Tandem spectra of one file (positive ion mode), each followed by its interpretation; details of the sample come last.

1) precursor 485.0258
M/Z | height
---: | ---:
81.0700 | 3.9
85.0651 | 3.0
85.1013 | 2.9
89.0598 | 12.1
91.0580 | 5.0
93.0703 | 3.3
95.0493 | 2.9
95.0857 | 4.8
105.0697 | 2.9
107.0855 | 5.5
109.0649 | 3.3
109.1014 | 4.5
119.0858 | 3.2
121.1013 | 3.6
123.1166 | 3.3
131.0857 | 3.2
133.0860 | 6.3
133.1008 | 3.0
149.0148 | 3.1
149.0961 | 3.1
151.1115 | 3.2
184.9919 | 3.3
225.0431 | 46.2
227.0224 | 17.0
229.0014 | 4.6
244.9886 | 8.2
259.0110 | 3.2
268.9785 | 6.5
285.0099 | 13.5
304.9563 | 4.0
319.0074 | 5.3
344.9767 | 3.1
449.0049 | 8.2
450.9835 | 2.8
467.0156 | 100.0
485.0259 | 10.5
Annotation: Mass differences fit H2O to 467.0156. Small ions: 133.0860 C6H13O3+, 107.0855 C8H11+, 89.0598 C4H9O2+. RT 617 s.

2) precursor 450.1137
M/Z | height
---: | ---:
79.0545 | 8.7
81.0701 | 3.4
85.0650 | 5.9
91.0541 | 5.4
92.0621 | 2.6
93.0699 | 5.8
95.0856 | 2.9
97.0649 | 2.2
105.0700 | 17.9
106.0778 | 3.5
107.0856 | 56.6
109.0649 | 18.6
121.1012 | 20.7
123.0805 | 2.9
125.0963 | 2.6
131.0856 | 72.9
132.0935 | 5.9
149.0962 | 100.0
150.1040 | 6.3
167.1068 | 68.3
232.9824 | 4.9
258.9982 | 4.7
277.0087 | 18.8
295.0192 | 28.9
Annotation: Small ions: 167.1068 C10H15O2+, 149.0962 C10H13O+, 131.0856 C10H11+, 121.1012 C9H13+, 109.0649 C7H9O+, 107.0856 C8H11+, 105.0700 C8H9+, 93.0699 C7H9+, 91.0541 C7H7+, 85.0650 C5H9O+, 79.0545 C6H7+. Tentative formulas, best first: C19H20N3O10+ (score 0.28, explains 97%); C15H26NNaO11P+ (score 0.17, explains 100%). RT 617 s.

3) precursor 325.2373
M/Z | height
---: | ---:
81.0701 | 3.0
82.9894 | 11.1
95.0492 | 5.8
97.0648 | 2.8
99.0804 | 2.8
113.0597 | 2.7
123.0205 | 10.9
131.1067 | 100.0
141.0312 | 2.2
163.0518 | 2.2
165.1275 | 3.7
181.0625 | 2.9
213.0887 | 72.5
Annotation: Ion C19H33O4+, likely [M+H]+ of C19H32O4; structure open. This scan alone may not settle the call. RT 608 s.
Peaks: 95.0492 = C6H7O+; 131.1067 = C7H15O2+

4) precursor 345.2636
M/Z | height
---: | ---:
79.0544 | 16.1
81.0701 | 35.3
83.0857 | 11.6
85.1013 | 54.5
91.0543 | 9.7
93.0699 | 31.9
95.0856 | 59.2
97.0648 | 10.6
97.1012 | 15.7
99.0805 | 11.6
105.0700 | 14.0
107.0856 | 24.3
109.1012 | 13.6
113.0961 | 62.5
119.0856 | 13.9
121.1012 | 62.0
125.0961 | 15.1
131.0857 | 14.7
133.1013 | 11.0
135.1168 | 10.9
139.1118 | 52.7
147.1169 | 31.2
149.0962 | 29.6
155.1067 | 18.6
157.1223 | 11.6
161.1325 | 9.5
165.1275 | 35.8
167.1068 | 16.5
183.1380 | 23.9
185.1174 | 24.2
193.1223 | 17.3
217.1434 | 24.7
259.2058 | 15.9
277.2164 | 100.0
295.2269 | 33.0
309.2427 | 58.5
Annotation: A weak lead: FA 18:1;O3 methyl ester, C19H36O5, [M+H]+. RT 609 s.
Peaks: 79.0544 = C6H7+; 81.0701 = C6H9+; 83.0857 = C6H11+; 85.1013 = C6H13+; 91.0543 = C7H7+; 93.0699 = C7H9+; 95.0856 = C7H11+; 97.0648 = C6H9O+; 97.1012 = C7H13+; 99.0805 = C6H11O+; 105.0700 = C8H9+; 107.0856 = C8H11+; 109.1012 = C8H13+; 113.0961 = C7H13O+; 119.0856 = C9H11+; 121.1012 = C9H13+; 125.0961 = C8H13O+; 131.0857 = C10H11+; 133.1013 = C10H13+; 135.1168 = C10H15+; 139.1118 = C9H15O+; 147.1169 = C11H15+; 149.0962 = C10H13O+; 155.1067 = C9H15O2+; 157.1223 = C9H17O2+; 161.1325 = C12H17+; 165.1275 = C11H17O+; 167.1068 = C10H15O2+; 183.1380 = C11H19O2+; 185.1174 = C10H17O3+; 217.1434 = C11H21O4+; 259.2058 = C18H27O+; 277.2164 = C18H29O2+; 295.2269 = C18H31O3+; 309.2427 = C19H33O3+

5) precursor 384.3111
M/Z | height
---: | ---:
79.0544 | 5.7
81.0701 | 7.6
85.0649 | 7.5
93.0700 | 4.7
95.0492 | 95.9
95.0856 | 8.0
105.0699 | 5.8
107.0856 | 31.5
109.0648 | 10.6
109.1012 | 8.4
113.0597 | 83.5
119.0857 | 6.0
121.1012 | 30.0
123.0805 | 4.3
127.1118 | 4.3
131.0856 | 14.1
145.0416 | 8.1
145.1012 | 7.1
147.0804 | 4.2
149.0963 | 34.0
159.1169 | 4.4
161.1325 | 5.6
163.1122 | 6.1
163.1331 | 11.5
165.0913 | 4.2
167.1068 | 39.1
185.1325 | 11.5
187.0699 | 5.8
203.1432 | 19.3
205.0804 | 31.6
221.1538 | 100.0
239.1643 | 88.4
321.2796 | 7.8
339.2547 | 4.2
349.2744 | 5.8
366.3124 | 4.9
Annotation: Best ion formula, uncertain: C22H42NO4+. This ion alone may not settle the call. RT 614 s.
Peaks: 79.0544 = C6H7+; 81.0701 = C6H9+; 85.0649 = C5H9O+; 93.0700 = C7H9+; 95.0492 = C6H7O+; 95.0856 = C7H11+; 105.0699 = C8H9+; 107.0856 = C8H11+; 109.0648 = C7H9O+; 109.1012 = C8H13+; 113.0597 = C6H9O2+; 119.0857 = C9H11+; 121.1012 = C9H13+; 123.0805 = C8H11O+; 127.1118 = C8H15O+; 131.0856 = C10H11+; 145.1012 = C11H13+; 147.0804 = C10H11O+; 149.0963 = C10H13O+; 159.1169 = C12H15+; 161.1325 = C12H17+; 163.1122 = C11H15O+; 163.1331 = C8H19O3+; 165.0913 = C10H13O2+; 167.1068 = C10H15O2+; 185.1325 = C14H17+; 203.1432 = C14H19O+; 239.1643 = C14H23O3+; 321.2796 = C21H37O2+; 349.2744 = C22H37O3+

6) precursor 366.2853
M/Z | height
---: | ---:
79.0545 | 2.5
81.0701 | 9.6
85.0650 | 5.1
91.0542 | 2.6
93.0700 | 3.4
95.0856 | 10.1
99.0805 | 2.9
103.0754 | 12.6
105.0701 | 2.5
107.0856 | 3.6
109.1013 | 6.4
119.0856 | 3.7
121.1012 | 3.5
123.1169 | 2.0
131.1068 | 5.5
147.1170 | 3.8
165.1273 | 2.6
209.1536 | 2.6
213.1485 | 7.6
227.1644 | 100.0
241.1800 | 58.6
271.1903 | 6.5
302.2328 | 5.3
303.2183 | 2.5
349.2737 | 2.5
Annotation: Best ion formula, uncertain: C18H40NO6+. This scan alone may not settle the call. Much of the strong signal is not assigned to this ion. RT 614 s.

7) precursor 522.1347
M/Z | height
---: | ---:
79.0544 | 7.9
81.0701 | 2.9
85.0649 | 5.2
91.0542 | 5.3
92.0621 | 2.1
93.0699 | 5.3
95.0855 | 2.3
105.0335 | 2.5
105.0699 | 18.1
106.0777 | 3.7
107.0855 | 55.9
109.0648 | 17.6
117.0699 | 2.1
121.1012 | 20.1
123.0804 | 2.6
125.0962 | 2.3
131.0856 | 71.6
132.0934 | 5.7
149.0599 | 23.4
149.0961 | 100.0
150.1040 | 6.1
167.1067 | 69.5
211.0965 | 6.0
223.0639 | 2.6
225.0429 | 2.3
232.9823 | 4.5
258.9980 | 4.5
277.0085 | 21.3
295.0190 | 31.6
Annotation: Small ions: 167.1067 C10H15O2+, 149.0961 C10H13O+, 131.0856 C10H11+, 121.1012 C9H13+, 109.0648 C7H9O+, 107.0855 C8H11+, 105.0699 C8H9+, 93.0699 C7H9+, 91.0542 C7H7+, 85.0649 C5H9O+, 79.0544 C6H7+. Tentative formulas, best first: C18H30NNaO13P+ (score 0.18, explains 100%). RT 612 s.

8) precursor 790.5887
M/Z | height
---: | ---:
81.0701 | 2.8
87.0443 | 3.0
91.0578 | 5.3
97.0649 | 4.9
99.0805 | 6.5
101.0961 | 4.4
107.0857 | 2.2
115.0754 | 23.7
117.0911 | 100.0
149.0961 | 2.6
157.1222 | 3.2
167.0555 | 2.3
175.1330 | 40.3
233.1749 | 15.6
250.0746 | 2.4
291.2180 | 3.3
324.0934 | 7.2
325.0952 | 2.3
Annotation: Likely CC(O)COC(C)COC(C)COC(C)COC(C)COC(C)COC(C)COC(C)COC(C)COC(C)COC(C)COC(C)COC(C)CO (C39H80O14, [M+NH4]+). Likely class: Organooxygen compounds. RT 612 s.
Peaks: 97.0649 = C6H9O+; 99.0805 = C6H11O+; 101.0961 = C6H13O+; 115.0754 = C6H11O2+; 117.0911 = C6H13O2+; 175.1330 = C9H19O3+; 233.1749 = C12H25O4+
Candidates for C39H80O14 [M+NH4]+, with the chance of each: CC(O)COC(C)COC(C)COC(C)COC(C)COC(C)COC(C)COC(C)COC(C)COC(C)COC(C)COC(C)COC(C)CO: 75%; other: 25%

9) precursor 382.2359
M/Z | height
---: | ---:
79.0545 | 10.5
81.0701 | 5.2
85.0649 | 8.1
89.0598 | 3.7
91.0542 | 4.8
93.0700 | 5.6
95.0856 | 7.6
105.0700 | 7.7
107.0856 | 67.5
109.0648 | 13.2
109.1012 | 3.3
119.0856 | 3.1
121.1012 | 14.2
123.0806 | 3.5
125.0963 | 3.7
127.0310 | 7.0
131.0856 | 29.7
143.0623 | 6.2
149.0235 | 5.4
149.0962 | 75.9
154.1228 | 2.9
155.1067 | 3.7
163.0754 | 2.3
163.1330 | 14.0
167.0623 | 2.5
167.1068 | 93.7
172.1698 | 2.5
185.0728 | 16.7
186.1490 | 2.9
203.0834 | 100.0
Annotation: Small ions: 167.1068 C10H15O2+, 163.1330 C8H19O3+, 149.0962 C10H13O+, 131.0856 C10H11+, 121.1012 C9H13+, 109.0648 C7H9O+, 107.0856 C8H11+, 105.0700 C8H9+, 95.0856 C7H11+, 93.0700 C7H9+, 85.0649 C5H9O+, 81.0701 C6H9+, 79.0545 C6H7+. RT 615 s.

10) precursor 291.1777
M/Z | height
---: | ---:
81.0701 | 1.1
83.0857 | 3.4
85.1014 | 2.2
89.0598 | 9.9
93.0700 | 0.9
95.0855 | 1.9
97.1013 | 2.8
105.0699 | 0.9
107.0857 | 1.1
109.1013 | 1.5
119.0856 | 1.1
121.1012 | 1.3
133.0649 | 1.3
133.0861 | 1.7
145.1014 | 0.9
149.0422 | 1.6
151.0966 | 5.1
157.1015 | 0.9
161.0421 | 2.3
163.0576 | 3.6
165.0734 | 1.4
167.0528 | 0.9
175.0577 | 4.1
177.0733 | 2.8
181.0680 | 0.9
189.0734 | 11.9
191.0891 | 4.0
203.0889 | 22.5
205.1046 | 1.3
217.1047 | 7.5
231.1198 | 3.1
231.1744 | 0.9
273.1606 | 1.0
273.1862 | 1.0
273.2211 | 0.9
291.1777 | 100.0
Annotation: Best ion formula, uncertain: C18H27OS+. RT 621 s.
Peaks: 81.0701 = C6H9+; 83.0857 = C6H11+; 85.1014 = C6H13+; 93.0700 = C7H9+; 95.0855 = C7H11+; 97.1013 = C7H13+; 107.0857 = C8H11+; 109.1013 = C8H13+; 119.0856 = C9H11+; 121.1012 = C9H13+; 133.0649 = C9H9O+; 149.0422 = C9H9S+; 157.1015 = C12H13+; 161.0421 = C10H9S+; 163.0576 = C10H11S+; 165.0734 = C10H13S+; 175.0577 = C11H11S+; 177.0733 = C11H13S+; 189.0734 = C12H13S+; 191.0891 = C12H15S+; 203.0889 = C13H15S+; 205.1046 = C13H17S+; 217.1047 = C14H17S+; 231.1198 = C15H19S+; 291.1777 = C18H27OS+ precursor

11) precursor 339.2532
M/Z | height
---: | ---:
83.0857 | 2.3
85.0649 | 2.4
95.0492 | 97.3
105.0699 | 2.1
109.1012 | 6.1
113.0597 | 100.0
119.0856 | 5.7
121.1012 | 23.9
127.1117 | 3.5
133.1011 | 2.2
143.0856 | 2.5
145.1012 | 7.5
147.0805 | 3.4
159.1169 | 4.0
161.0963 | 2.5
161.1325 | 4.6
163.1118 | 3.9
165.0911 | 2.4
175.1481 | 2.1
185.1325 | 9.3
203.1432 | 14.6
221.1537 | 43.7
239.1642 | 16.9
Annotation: Ion C20H35O4+, likely [M+H]+ of C20H34O4; structure open. RT 613 s.
Peaks: 95.0492 = C6H7O+; 109.1012 = C8H13+; 113.0597 = C6H9O2+; 119.0856 = C9H11+; 121.1012 = C9H13+; 145.1012 = C11H13+; 161.1325 = C12H17+; 185.1325 = C14H17+; 221.1537 = C14H21O2+; 239.1642 = C14H23O3+

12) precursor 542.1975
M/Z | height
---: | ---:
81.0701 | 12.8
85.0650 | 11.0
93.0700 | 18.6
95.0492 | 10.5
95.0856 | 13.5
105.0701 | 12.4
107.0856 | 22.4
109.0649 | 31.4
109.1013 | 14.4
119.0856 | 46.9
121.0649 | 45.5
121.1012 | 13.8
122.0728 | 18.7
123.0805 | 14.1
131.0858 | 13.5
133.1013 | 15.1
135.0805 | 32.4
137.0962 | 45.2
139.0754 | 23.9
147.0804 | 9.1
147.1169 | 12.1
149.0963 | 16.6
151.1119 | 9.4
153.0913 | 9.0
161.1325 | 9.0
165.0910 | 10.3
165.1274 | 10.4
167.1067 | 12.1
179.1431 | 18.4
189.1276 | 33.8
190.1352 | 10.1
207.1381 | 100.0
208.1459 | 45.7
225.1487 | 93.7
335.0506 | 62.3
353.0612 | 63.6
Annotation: Small ions: 167.1067 C10H15O2+, 165.1274 C11H17O+, 165.0910 C10H13O2+, 161.1325 C12H17+, 153.0913 C9H13O2+, 151.1119 C10H15O+, 149.0963 C10H13O+, 147.1169 C11H15+, 139.0754 C8H11O2+, 137.0962 C9H13O+, 135.0805 C9H11O+, 133.1013 C10H13+, 131.0858 C10H11+, 123.0805 C8H11O+, 121.1012 C9H13+, 121.0649 C8H9O+, 119.0856 C9H11+, 109.1013 C8H13+, 109.0649 C7H9O+, 107.0856 C8H11+, 105.0701 C8H9+, 95.0856 C7H11+, 95.0492 C6H7O+, 93.0700 C7H9+, 85.0650 C5H9O+, 81.0701 C6H9+. Tentative formulas, best first: C19H38NNaO13P+ (score 0.11, explains 100%). RT 619 s.

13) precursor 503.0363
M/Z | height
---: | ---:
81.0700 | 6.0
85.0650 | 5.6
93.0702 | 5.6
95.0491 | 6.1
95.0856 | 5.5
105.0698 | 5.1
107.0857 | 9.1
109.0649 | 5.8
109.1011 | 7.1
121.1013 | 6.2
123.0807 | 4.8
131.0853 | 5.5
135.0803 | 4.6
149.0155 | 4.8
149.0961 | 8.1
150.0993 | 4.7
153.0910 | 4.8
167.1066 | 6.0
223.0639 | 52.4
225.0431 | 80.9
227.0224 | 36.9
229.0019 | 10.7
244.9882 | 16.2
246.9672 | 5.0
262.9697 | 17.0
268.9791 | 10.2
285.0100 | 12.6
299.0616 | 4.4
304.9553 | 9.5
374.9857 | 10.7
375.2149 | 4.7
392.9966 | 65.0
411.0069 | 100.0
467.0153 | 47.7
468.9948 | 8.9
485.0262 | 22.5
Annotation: Mass differences fit H2O to 485.0262, 2 H2O to 467.0153. Small ions: 149.0961 C10H13O+, 131.0853 C10H11+, 121.1013 C9H13+, 109.1011 C8H13+, 109.0649 C7H9O+, 107.0857 C8H11+, 105.0698 C8H9+, 95.0856 C7H11+, 95.0491 C6H7O+, 93.0702 C7H9+, 85.0650 C5H9O+, 81.0700 C6H9+. RT 621 s.

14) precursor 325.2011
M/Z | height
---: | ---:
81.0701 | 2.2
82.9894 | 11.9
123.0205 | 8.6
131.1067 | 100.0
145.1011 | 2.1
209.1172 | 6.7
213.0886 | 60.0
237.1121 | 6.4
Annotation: Ion C18H29O5+, likely [M+H]+ of C18H28O5; structure open. This scan alone may not settle the call. RT 611 s.
Peaks: 131.1067 = C7H15O2+; 209.1172 = C12H17O3+; 237.1121 = C13H17O4+

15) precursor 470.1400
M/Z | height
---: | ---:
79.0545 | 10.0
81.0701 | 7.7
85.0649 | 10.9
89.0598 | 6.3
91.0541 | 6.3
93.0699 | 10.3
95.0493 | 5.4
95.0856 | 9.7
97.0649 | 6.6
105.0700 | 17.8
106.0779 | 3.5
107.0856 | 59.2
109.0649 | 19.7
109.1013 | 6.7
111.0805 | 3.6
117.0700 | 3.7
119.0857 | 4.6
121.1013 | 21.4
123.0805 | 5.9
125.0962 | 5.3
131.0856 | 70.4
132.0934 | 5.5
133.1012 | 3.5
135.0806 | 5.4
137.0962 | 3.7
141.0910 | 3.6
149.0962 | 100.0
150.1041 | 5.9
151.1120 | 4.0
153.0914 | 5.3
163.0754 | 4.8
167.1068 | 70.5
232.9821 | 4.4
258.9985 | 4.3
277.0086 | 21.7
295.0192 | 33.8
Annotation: Small ions: 167.1068 C10H15O2+, 153.0914 C9H13O2+, 149.0962 C10H13O+, 135.0806 C9H11O+, 131.0856 C10H11+, 125.0962 C8H13O+, 123.0805 C8H11O+, 121.1013 C9H13+, 109.1013 C8H13+, 109.0649 C7H9O+, 107.0856 C8H11+, 105.0700 C8H9+, 97.0649 C6H9O+, 95.0856 C7H11+, 95.0493 C6H7O+, 93.0699 C7H9+, 91.0541 C7H7+, 89.0598 C4H9O2+, 85.0649 C5H9O+, 81.0701 C6H9+, 79.0545 C6H7+. Tentative formulas, best first: C28H21FNO5+ (score 0.49, explains 100%). RT 609 s.

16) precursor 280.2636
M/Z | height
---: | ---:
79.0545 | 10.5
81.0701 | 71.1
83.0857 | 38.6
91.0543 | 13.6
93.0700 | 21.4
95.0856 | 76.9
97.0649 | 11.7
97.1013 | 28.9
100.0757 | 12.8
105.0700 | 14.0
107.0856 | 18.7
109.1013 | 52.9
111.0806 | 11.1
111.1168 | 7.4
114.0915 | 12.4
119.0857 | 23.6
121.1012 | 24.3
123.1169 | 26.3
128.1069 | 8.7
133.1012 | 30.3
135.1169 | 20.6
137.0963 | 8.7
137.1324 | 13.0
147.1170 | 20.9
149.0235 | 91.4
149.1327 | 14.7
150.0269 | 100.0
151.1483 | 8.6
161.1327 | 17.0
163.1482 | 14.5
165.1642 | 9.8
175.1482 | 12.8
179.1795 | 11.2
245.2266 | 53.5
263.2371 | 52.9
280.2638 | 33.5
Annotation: Composition C18H34NO+; not identified further. Likely class: Fatty Acyls. RT 613 s.
Peaks: 79.0545 = C6H7+; 81.0701 = C6H9+; 83.0857 = C6H11+; 91.0543 = C7H7+; 93.0700 = C7H9+; 95.0856 = C7H11+; 97.0649 = C6H9O+; 97.1013 = C7H13+; 100.0757 = C5H10NO+; 105.0700 = C8H9+; 107.0856 = C8H11+; 109.1013 = C8H13+; 111.0806 = C7H11O+; 111.1168 = C8H15+; 114.0915 = C6H12NO+; 119.0857 = C9H11+; 121.1012 = C9H13+; 123.1169 = C9H15+; 128.1069 = C7H14NO+; 133.1012 = C10H13+; 135.1169 = C10H15+; 137.0963 = C9H13O+; 137.1324 = C10H17+; 147.1170 = C11H15+; 149.1327 = C11H17+; 151.1483 = C11H19+; 163.1482 = C12H19+; 165.1642 = C12H21+; 179.1795 = C13H23+; 245.2266 = C18H29+; 263.2371 = C18H31O+; 280.2638 = C18H34NO+ precursor

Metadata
Source given for the study: environmental samples
MS platform: Q Exactive
Study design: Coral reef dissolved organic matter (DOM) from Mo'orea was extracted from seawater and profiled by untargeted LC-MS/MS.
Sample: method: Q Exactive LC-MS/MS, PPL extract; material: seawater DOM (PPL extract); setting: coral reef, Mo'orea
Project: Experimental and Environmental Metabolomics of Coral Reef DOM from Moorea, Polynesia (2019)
